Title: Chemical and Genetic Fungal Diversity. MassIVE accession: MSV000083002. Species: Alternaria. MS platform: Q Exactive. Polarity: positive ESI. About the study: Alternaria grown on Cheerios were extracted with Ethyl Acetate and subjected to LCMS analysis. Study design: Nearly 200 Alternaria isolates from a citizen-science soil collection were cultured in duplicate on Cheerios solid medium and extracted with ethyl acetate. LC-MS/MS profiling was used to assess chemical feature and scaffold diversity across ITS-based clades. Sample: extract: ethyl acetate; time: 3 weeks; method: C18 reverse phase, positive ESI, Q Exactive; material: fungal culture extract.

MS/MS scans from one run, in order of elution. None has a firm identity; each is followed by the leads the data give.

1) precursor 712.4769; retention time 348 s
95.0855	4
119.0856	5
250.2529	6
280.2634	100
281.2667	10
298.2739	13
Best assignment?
Formula candidates: C42H66NO8+ 0.22. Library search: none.

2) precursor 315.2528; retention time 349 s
60.0447	97
67.0544	49	C5H7+
69.0700	32	C5H9+
81.0699	80	C6H9+
95.0856	75	C7H11+
97.1012	22	C7H13+
107.0856	21	C8H11+
109.1012	38	C8H13+
121.1012	30	C9H13+ (C9H22O4 lost)
123.1169	29	C9H15+ (C9H20O4 lost)
135.1169	23	C10H15+ (C8H20O4 lost)
147.1169	24	C11H15+ (C7H20O4 lost)
261.2215	24	C18H29O+ (3 H2O lost)
279.2319	100	C18H31O2+ (2 H2O lost)
Which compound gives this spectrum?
Tentatively the lipid FA 18:1;O2 (C18H34O4, [M+H]+).

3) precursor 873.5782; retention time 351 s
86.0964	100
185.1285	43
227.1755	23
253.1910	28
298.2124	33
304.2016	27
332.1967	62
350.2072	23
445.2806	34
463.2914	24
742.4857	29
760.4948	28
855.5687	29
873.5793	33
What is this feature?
Mass differences fit H2O to 855.5687. Fragments with one fitting formula: 86.0964 C5H12N+. Formula: undetermined. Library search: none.

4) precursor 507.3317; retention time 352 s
67.0544	28	C5H7+
69.0700	59	C5H9+
85.0648	100	C5H9O+
95.0492	33	C6H7O+
95.0856	28	C7H11+
113.0598	79	C6H9O2+
137.0598	26	C8H9O2+
251.0913	35	C13H15O5+
297.1848	60
327.2315	64	C22H31O2+ (C7H16O5 lost)
381.2415	24
431.2791	27	C26H39O5+ (C3H8O2 lost)
439.2842	78	C28H39O4+ (CH8O3 lost)
489.3297	75
Annotation?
C29H47O7+; most likely C29H46O7 as [M+H]+. No structure assigned.

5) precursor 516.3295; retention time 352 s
220.0945	100	C10H15NNaO3+
221.0979	6
319.2242	68	C18H32NaO3+ (C10H15NO3 lost)
320.2272	6
516.3298	39	C28H47NNaO6+ precursor
Annotation?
C28H47NNaO6+; most likely C28H47NO6 as [M+Na]+. No structure assigned.

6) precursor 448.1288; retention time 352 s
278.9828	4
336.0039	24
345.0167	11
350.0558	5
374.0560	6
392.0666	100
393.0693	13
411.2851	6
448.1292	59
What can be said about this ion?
Likely metal adduct ion.

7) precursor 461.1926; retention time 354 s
69.0701	2	C5H9+
85.0648	3	C5H9O+
113.0596	3	C6H9O2+
119.0856	21	C9H11+
120.0889	2
135.0806	5	C9H11O+
283.1692	2	C19H23O2+ (C7H7NaO4 lost)
325.0682	7	C16H14NaO6+ (C10H16 lost)
406.0815	2
420.2147	4
425.2648	2
443.2747	4
444.1062	3
461.1934	100	C26H30NaO6+ precursor
Best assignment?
C26H30NaO6+; most likely C26H30O6 as [M+Na]+. No structure assigned. A better scan would help confirm this.

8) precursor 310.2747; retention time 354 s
81.0699	67	C6H9+
86.0601	32	C4H8NO+
95.0856	36	C7H11+
109.0649	18	C7H9O+
109.1012	19	C8H13+
137.0598	29	C8H9O2+ (C11H27N lost)
165.1275	20	C11H17O+ (C8H19NO lost)
212.9720	83
226.9512	73
230.9825	100
235.9880	17
253.9986	44
292.2636	38	C19H34NO+ (H2O lost)
293.2146	37
What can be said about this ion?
Best ion formula, uncertain: C19H36NO2+. A better scan would help confirm this.

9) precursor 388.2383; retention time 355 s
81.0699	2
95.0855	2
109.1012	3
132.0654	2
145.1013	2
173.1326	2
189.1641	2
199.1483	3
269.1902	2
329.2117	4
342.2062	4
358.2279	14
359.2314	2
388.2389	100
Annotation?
Mass differences fit CH2O to 358.2279. Fragments with one fitting formula: 173.1326 C13H17+, 145.1013 C11H13+, 132.0654 C5H10NO3+, 109.1012 C8H13+, 95.0855 C7H11+, 81.0699 C6H9+. Formula: undetermined. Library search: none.

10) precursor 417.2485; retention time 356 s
58.0654	23	C3H8N+
102.0550	20	C4H8NO2+
119.0856	100	C9H11+
120.0656	22	C4H10NO3+
120.0889	49
134.0965	45	C9H12N+
143.0814	26	C6H11N2O2+
159.1170	17	C12H15+
173.1325	18	C13H17+
188.0554	30
210.1127	17	C11H16NO3+
370.2366	22	C21H30N4O2+•
398.2320	22	C22H30N4O3+•
417.2464	17	C22H33N4O4+ precursor
Annotation?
Best ion formula, uncertain: C22H33N4O4+. A better scan would help confirm this.

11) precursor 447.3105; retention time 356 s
85.0648	37	C5H9O+
113.0597	41	C6H9O2+
269.1901	48	C19H25O+ (C8H18O4 lost)
297.2213	9	C21H29O+ (C6H14O4 lost)
299.2368	10	C21H31O+ (C6H12O4 lost)
336.0040	24
345.0164	10
392.0664	100
393.2785	18	C27H37O2+ (3 H2O lost)
410.2763	9
411.2891	71	C27H39O3+ (2 H2O lost)
412.2921	13
429.2996	43	C27H41O4+ (H2O lost)
447.3104	48	C27H43O5+ precursor
Annotation?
The ion is C27H43O5+. Likely class: Steroids and steroid derivatives.

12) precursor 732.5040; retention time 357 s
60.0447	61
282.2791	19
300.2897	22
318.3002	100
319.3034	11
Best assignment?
Formula candidates: C42H70NO9+ 0.83. If right, neutral C42H69NO9, [M+H]+. Under C42H70NO9+: fragments: 318.3002 C18H40NO3+, 300.2897 C18H38NO2+, 282.2791 C18H36NO+, 60.0447 C2H6NO+. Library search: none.

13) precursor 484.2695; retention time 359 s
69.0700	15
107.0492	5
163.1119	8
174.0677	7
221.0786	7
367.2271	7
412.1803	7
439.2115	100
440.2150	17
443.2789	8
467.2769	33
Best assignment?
Mass differences fit C2H7N to 439.2115. Fragments with one fitting formula: 163.1119 C11H15O+, 107.0492 C7H7O+, 69.0700 C5H9+. Formula: undetermined. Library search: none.

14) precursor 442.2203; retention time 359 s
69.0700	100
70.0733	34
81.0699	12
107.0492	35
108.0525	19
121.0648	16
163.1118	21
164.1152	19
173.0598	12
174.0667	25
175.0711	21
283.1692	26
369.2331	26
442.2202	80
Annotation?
Fragments with one fitting formula: 163.1118 C11H15O+, 121.0648 C8H9O+, 107.0492 C7H7O+, 81.0699 C6H9+, 69.0700 C5H9+. Formula: undetermined. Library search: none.

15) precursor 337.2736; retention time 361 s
55.0546	13	C4H7+
57.0338	14	C3H5O+
67.0544	33	C5H7+
69.0700	26	C5H9+
81.0699	47	C6H9+
83.0855	22	C6H11+
95.0855	49	C7H11+
97.1012	14	C7H13+
109.1012	28	C8H13+
123.1168	14	C9H15+
226.9512	16
240.9668	52
263.2370	12	C18H31O+ (C3H6O2 lost)
337.2734	100	C21H37O3+ precursor
What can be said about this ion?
The ion is C21H37O3+.
